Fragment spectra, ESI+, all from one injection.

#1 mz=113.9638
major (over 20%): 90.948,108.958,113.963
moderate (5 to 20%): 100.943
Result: Likely inorganic or metal-containing ion. Eluted at 667 s.

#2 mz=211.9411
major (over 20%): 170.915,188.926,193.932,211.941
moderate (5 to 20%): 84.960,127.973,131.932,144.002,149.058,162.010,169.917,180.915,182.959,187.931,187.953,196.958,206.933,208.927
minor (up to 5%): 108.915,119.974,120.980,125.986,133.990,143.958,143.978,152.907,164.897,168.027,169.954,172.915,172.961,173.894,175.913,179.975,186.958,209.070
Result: Tentative composition C3H3NO6PS+. This scan alone may not settle the call. Eluted at 667 s.

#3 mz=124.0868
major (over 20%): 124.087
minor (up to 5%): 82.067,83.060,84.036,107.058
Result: Composition C6H10N3+; not identified further. Eluted at 659 s.

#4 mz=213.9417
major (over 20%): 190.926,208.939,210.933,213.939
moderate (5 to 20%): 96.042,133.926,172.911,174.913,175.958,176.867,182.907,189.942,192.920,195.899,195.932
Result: Likely inorganic or metal-containing ion. Eluted at 664 s.

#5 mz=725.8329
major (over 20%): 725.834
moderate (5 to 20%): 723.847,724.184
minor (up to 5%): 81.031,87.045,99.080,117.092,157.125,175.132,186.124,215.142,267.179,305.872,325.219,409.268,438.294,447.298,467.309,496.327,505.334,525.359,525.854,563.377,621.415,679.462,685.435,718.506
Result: Small ions: 117.092 C6H13O2+, 87.045 C4H7O2+. Eluted at 652 s.

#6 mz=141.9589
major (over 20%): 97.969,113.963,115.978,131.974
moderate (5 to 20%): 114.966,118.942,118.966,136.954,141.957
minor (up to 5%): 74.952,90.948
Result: Likely inorganic or metal-containing ion. Eluted at 667 s.

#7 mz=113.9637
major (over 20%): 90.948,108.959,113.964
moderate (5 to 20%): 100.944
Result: Likely inorganic or metal-containing ion. Eluted at 666 s.

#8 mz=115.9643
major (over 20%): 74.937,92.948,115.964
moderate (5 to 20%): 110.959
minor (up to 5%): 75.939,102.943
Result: Likely inorganic or metal-containing ion. Eluted at 664 s.

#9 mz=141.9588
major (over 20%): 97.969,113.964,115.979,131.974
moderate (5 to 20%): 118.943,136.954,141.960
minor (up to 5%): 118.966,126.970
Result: Likely inorganic or metal-containing ion. Eluted at 668 s.

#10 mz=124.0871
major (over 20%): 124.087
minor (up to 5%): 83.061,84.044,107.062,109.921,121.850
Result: Tentative composition C6H10N3+. Eluted at 660 s.

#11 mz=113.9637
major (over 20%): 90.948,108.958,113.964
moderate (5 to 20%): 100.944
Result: Likely inorganic or metal-containing ion. Eluted at 668 s.

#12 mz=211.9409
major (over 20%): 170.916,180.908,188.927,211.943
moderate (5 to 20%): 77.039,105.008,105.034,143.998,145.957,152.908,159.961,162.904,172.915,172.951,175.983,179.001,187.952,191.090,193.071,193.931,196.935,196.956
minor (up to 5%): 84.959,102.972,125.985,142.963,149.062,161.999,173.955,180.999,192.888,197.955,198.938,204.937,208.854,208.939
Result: Likely inorganic or metal-containing ion. Eluted at 668 s.

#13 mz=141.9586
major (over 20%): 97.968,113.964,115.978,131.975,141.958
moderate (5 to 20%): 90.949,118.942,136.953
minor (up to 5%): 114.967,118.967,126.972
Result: Likely inorganic or metal-containing ion. Eluted at 668 s.

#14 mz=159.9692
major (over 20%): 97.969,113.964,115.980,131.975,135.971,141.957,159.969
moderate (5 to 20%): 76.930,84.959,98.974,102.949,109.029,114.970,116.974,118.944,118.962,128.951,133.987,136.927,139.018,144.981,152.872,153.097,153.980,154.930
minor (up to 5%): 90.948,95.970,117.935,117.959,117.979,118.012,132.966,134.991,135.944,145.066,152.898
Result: Likely inorganic or metal-containing ion. Eluted at 668 s.

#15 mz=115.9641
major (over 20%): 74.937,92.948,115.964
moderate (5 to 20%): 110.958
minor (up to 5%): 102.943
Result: Likely inorganic or metal-containing ion. Eluted at 665 s.

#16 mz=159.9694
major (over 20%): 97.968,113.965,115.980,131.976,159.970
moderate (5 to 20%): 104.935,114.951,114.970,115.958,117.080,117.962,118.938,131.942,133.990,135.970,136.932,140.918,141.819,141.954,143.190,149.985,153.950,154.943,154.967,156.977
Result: Likely inorganic or metal-containing ion. Eluted at 667 s.

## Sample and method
Organism or sample type: Homo sapiens
Instrument: maXis
Run details: material: feces
Dataset: Danone fermentation study
Repository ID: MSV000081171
